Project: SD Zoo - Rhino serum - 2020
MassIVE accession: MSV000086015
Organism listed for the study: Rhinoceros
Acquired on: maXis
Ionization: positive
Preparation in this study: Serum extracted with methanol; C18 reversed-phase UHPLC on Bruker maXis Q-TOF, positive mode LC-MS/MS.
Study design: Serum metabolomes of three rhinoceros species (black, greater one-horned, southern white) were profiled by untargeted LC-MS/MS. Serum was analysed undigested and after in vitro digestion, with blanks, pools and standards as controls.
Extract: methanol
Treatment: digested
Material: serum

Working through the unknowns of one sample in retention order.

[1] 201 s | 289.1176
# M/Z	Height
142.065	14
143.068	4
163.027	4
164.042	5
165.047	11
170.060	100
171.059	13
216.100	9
Formula candidates: C15H17N2O4+, score 0.27. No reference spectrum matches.

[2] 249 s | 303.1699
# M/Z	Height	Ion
81.072	4
106.087	8	C4H12NO2+ loss of C13H11NO
133.075	76	C8H9N2+ loss of C9H14O3
134.077	9
165.050	8
167.039	5
225.185	4
259.182	8
285.162	24
286.238	6
303.170	100	C17H23N2O3+ precursor
C17H23N2O3+; most likely C17H22N2O3 as [M+H]+. No structure assigned.

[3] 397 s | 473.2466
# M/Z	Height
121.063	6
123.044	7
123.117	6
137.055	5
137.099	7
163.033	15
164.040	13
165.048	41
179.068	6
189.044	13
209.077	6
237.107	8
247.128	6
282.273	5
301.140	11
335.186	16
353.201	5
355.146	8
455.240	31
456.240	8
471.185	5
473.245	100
Small ions: 123.117 C9H15+, 123.044 C7H7O2+. Formula: undetermined. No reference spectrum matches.

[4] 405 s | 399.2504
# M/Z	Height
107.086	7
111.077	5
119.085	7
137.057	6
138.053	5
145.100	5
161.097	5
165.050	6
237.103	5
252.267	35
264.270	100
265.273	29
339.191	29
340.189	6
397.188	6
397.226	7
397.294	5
Composition C18H40O7P+; not identified further. Another ion of the same compound would help confirm this. Some main peaks are unassigned, so the spectrum may be mixed.
